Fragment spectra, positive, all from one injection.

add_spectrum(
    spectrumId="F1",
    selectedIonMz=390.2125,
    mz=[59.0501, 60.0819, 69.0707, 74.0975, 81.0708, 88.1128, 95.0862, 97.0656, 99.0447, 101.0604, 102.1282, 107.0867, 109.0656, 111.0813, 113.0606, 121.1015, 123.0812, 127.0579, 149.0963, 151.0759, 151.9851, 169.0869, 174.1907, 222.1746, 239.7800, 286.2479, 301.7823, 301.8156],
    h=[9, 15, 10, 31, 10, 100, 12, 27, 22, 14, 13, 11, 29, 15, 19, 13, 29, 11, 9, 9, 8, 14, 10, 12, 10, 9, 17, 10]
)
Ion formula probably C18H32NO8+. The spectrum may be mixed. It comes off at 30 s. CE 40.
Peaks: 59.0501: C3H7O+ | 60.0819: C3H10N+ | 69.0707: C5H9+ | 74.0975: C4H12N+ | 81.0708: C6H9+ | 88.1128: C5H14N+ | 95.0862: C7H11+ | 97.0656: C6H9O+ | 99.0447: C5H7O2+ | 101.0604: C5H9O2+ | 102.1282: C6H16N+ | 107.0867: C8H11+ | 109.0656: C7H9O+ | 111.0813: C7H11O+ | 113.0606: C6H9O2+ | 121.1015: C9H13+ | 123.0812: C8H11O+ | 149.0963: C10H13O+ | 151.0759: C9H11O2+ | 169.0869: C9H13O3+

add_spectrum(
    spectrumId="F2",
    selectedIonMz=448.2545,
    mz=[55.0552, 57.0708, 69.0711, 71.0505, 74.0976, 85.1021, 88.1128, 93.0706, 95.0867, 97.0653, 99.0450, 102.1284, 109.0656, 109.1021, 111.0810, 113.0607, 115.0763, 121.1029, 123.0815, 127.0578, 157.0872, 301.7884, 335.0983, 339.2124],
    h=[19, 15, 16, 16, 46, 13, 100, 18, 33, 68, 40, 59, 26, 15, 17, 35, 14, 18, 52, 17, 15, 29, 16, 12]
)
Ranked ion formulas (unconfirmed): C21H38NO9+ 0.62. Under C21H38NO9+: assigned ions: 157.0872 C8H13O3+, 123.0815 C8H11O+, 121.1029 C9H13+, 115.0763 C6H11O2+, 113.0607 C6H9O2+, 111.0810 C7H11O+, 109.1021 C8H13+, 109.0656 C7H9O+, 99.0450 C5H7O2+, 97.0653 C6H9O+, 95.0867 C7H11+, 93.0706 C7H9+, 85.1021 C6H13+, 71.0505 C4H7O+, 69.0711 C5H9+, 57.0708 C4H9+, 55.0552 C4H7+. The spectrum may be mixed. It comes off at 33 s. CE 40.

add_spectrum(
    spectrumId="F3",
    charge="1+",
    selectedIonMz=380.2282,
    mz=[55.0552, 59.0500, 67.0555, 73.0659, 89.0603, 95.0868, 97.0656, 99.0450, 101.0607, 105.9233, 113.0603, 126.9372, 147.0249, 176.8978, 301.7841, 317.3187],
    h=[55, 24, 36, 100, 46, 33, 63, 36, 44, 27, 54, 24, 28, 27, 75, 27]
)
Ion formula probably C17H34NO8+. Another ion of the same compound would help confirm this. It comes off at 34 s. CE 40.
Peaks: 55.0552: C4H7+ | 59.0500: C3H7O+ | 67.0555: C5H7+ | 73.0659: C4H9O+ | 89.0603: C4H9O2+ | 95.0868: C7H11+ | 97.0656: C6H9O+ | 99.0450: C5H7O2+ | 101.0607: C5H9O2+ | 113.0603: C6H9O2+

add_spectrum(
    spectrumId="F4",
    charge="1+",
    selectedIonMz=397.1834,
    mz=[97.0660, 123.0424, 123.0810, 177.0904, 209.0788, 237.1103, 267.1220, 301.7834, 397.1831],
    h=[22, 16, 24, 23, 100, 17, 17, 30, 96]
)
Fragments with one fitting formula: 123.0810 C8H11O+. It comes off at 32 s. CE 40.

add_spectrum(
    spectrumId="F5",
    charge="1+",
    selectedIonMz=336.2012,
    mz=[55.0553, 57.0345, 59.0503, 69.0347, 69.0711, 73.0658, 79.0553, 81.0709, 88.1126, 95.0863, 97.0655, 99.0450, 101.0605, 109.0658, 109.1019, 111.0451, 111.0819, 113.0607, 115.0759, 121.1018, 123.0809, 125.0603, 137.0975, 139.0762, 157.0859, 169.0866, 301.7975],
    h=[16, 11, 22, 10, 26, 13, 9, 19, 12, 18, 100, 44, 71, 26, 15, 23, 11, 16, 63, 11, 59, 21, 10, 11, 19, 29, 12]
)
Ion C15H30NO7+, likely [M+NH4]+ of C15H26O7; structure open. It comes off at 28 s. CE 40.
Peaks: 55.0553: C4H7+ | 57.0345: C3H5O+ | 59.0503: C3H7O+ | 69.0347: C4H5O+ | 69.0711: C5H9+ | 73.0658: C4H9O+ | 79.0553: C6H7+ | 81.0709: C6H9+ | 95.0863: C7H11+ | 97.0655: C6H9O+ | 99.0450: C5H7O2+ | 101.0605: C5H9O2+ | 109.0658: C7H9O+ | 109.1019: C8H13+ | 111.0451: C6H7O2+ | 111.0819: C7H11O+ | 113.0607: C6H9O2+ | 115.0759: C6H11O2+ | 121.1018: C9H13+ | 123.0809: C8H11O+ | 125.0603: C7H9O2+ | 137.0975: C9H13O+ | 139.0762: C8H11O2+ | 169.0866: C9H13O3+

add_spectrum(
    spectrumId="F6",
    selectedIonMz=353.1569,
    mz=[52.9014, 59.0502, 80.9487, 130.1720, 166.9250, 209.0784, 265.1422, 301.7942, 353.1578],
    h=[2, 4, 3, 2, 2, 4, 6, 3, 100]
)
Ion formula probably C16H26NaO7+. This scan alone may not settle the call. It comes off at 26 s. CE 40.

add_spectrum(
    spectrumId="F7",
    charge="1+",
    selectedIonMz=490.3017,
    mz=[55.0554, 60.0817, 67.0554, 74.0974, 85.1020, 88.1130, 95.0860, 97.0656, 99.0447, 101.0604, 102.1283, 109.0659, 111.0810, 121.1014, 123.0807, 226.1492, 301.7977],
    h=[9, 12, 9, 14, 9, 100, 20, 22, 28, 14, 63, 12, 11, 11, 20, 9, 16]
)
Fragments with one fitting formula: 111.0810 C7H11O+, 109.0659 C7H9O+, 102.1283 C6H16N+, 101.0604 C5H9O2+, 99.0447 C5H7O2+, 97.0656 C6H9O+, 95.0860 C7H11+, 88.1130 C5H14N+, 85.1020 C6H13+. Ranked ion formulas (unconfirmed): C24H44NO9+ 0.46. The spectrum may be mixed. It comes off at 36 s. CE 40.

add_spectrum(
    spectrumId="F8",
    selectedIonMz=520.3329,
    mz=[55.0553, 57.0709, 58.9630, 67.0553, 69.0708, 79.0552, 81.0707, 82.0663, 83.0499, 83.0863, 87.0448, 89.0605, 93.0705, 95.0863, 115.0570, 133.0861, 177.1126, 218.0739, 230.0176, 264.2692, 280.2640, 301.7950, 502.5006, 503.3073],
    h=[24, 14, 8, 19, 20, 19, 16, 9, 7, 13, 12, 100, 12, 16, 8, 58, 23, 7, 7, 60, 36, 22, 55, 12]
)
[M+NH4]+ of C22H46O12; best candidate, uncertain: undecaethylene glycol, OCCOCCOCCOCCOCCOCCOCCOCCOCCOCCOCCO. Class: Organooxygen compounds. The spectrum may be mixed. It comes off at 25 s. CE 40.
Peaks: 55.0553: C4H7+ | 57.0709: C4H9+ | 67.0553: C5H7+ | 69.0708: C5H9+ | 79.0552: C6H7+ | 81.0707: C6H9+ | 83.0499: C5H7O+ | 83.0863: C6H11+ | 87.0448: C4H7O2+ | 89.0605: C4H9O2+ | 93.0705: C7H9+ | 95.0863: C7H11+ | 133.0861: C6H13O3+ | 177.1126: C8H17O4+
Candidates for C22H46O12 [M+NH4]+, with the chance of each: undecaethylene glycol, OCCOCCOCCOCCOCCOCCOCCOCCOCCOCCOCCO, p=0.52 | other, p=0.48

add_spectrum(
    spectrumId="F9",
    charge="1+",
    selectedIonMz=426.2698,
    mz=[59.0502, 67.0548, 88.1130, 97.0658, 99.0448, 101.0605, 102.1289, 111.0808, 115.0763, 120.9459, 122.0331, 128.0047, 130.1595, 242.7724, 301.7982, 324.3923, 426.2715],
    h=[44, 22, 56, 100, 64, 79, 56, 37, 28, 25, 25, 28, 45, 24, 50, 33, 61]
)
Ion formula probably C19H40NO9+. Another ion of the same compound would help confirm this. It comes off at 29 s. CE 40.
Peaks: 59.0502: C3H7O+ | 67.0548: C5H7+ | 88.1130: C5H14N+ | 97.0658: C6H9O+ | 99.0448: C5H7O2+ | 101.0605: C5H9O2+ | 102.1289: C6H16N+ | 111.0808: C7H11O+ | 115.0763: C6H11O2+ | 130.1595: C8H20N+ | 426.2715: C19H40NO9+ (precursor)

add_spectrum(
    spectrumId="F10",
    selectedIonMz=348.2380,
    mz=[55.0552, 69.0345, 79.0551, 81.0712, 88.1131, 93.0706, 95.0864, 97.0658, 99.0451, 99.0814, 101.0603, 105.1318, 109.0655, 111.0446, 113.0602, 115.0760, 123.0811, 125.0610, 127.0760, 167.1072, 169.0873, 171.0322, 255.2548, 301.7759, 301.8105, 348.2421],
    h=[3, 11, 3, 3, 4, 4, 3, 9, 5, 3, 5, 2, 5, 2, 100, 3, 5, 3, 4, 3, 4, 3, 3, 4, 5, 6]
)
Ion formula probably C17H34NO6+. The spectrum may be mixed. It comes off at 30 s. CE 40.
Peaks: 69.0345: C4H5O+ | 88.1131: C5H14N+ | 97.0658: C6H9O+ | 99.0451: C5H7O2+ | 101.0603: C5H9O2+ | 109.0655: C7H9O+ | 113.0602: C6H9O2+ | 123.0811: C8H11O+ | 348.2421: C17H34NO6+ (precursor)

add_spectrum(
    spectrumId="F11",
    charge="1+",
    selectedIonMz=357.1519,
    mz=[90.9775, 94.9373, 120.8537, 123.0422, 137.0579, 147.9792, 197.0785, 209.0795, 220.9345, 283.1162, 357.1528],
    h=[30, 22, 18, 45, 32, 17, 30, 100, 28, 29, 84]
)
Ranked ion formulas (unconfirmed): C15H26NaO8+ 0.25. It comes off at 27 s. CE 40.

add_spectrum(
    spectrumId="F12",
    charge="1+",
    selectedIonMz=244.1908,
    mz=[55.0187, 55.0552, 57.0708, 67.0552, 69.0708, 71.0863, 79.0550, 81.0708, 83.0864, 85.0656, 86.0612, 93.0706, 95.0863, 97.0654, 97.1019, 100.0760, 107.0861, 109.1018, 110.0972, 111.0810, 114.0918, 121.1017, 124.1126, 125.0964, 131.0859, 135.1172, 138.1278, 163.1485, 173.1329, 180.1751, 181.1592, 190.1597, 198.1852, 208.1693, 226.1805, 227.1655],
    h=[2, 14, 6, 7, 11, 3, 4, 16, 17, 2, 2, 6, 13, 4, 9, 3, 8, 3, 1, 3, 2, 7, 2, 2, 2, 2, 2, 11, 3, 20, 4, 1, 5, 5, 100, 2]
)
Ion C13H26NO3+, likely [M+H]+ of C13H25NO3; structure open. Class: Fatty Acyls. It comes off at 31 s. CE 40.
Peaks: 55.0552: C4H7+ | 57.0708: C4H9+ | 67.0552: C5H7+ | 69.0708: C5H9+ | 79.0550: C6H7+ | 81.0708: C6H9+ | 83.0864: C6H11+ | 93.0706: C7H9+ | 95.0863: C7H11+ | 97.1019: C7H13+ | 107.0861: C8H11+ | 121.1017: C9H13+ | 163.1485: C12H19+ | 180.1751: C12H22N+ | 181.1592: C12H21O+
Candidates for C13H25NO3 [M+H]+, with the chance of each: 13-amino-13-oxotridecanoic acid, NC(=O)CCCCCCCCCCCC(=O)O (in silico), p=0.21 | other, p=0.79

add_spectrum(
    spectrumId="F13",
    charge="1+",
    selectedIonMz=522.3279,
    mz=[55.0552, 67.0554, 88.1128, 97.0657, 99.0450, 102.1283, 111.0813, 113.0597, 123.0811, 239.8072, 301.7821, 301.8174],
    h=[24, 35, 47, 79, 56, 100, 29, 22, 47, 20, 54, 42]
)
Fragments with one fitting formula: 123.0811 C8H11O+, 111.0813 C7H11O+, 102.1283 C6H16N+, 99.0450 C5H7O2+, 97.0657 C6H9O+, 88.1128 C5H14N+. Ranked ion formulas (unconfirmed): C25H48NO10+ 0.37. It comes off at 34 s. CE 40.

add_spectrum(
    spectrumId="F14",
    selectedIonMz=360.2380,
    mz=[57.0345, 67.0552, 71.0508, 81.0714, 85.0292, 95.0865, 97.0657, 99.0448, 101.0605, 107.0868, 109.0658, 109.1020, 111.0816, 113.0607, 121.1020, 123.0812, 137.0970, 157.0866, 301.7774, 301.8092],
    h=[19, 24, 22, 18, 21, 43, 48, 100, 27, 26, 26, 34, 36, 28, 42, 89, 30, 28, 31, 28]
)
Ion C18H34NO6+, likely [M+NH4]+ of C18H30O6; structure open. It comes off at 31 s. CE 40.
Peaks: 57.0345: C3H5O+ | 67.0552: C5H7+ | 85.0292: C4H5O2+ | 95.0865: C7H11+ | 97.0657: C6H9O+ | 99.0448: C5H7O2+ | 101.0605: C5H9O2+ | 107.0868: C8H11+ | 109.0658: C7H9O+ | 109.1020: C8H13+ | 111.0816: C7H11O+ | 113.0607: C6H9O2+ | 121.1020: C9H13+ | 123.0812: C8H11O+ | 137.0970: C9H13O+ | 157.0866: C8H13O3+

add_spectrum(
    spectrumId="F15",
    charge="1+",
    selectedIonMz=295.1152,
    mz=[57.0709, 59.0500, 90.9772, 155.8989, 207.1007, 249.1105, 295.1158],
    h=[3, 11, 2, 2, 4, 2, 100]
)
Ion C13H20NaO6+, likely [M+Na]+ of C13H20O6; structure open. Another ion of the same compound would help confirm this. It comes off at 26 s. CE 40.
Peaks: 57.0709: C4H9+ | 59.0500: C3H7O+ | 207.1007: C10H16NaO3+ | 249.1105: C12H18NaO4+ | 295.1158: C13H20NaO6+ (precursor)

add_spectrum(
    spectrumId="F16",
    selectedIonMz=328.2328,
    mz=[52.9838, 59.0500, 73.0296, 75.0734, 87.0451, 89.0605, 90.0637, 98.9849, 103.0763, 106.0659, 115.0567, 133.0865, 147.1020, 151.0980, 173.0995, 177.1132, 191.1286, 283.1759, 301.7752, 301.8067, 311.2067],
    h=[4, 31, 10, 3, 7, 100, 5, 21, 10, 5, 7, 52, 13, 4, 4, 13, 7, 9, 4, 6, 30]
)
[M+NH4]+ of C14H30O7; best candidate, uncertain: COCCOCCOCCOCCOCCOCCOC. It comes off at 27 s. CE 40.
Peaks: 59.0500: C3H7O+ | 73.0296: C3H5O2+ | 87.0451: C4H7O2+ | 89.0605: C4H9O2+ | 103.0763: C5H11O2+ | 133.0865: C6H13O3+ | 147.1020: C7H15O3+ | 177.1132: C8H17O4+
Candidates for C14H30O7 [M+NH4]+, with the chance of each: COCCOCCOCCOCCOCCOCCOC, p=0.58 | other, p=0.42

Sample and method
Mass spectrometer: Thermo Q Exactive HF hybrid Orbitrap
Study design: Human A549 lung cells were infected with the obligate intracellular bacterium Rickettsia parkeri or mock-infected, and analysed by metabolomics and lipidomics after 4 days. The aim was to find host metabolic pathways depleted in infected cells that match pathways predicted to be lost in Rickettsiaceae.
Run type: blank
Dataset: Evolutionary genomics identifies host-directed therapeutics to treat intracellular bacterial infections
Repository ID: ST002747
